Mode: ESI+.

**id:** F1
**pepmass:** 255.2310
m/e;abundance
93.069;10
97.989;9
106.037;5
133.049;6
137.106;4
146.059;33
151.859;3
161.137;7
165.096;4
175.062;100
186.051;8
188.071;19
Tentative composition C16H31O2+. A better scan would help confirm this. Some main peaks are unassigned, so the spectrum may be mixed. It comes off at 8.6 min.

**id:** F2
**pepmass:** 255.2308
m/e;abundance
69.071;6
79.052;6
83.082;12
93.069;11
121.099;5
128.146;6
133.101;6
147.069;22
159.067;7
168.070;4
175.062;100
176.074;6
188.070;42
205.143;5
Tentative composition C16H31O2+. Some main peaks are unassigned, so the spectrum may be mixed. It comes off at 8.5 min.

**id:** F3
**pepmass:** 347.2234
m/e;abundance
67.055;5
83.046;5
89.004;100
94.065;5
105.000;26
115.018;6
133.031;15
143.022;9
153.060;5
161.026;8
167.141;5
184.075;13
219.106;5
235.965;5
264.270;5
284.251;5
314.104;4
Tentative composition C18H35O4S+. Confidence 0.58. It comes off at 8.4 min.
Peak assignments: 67.055: C5H7+; 89.004: C3H5OS+; 105.000: C3H5O2S+; 133.031: C5H9O2S+; 161.026: C6H9O3S+

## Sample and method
Organism or sample type: Pseudomonas aeruginosa
MS platform: impact
Study design: Pseudomonas aeruginosa PAO1 was grown statically for 72 h in synthetic cystic fibrosis sputum medium (SCFM1) with or without 0.5% porcine gastric mucin. The study asks how mucin changes secondary metabolite production, including siderophores. Uninoculated medium controls and standard mixes were also run.
Sample: medium: SCFM1 with 0.5% porcine gastric mucin; time: 72 h; strain: PAO1
Title: Porcine Gastric Mucin Impacts Pseudomonas aeruginosa Chemotype
Accession: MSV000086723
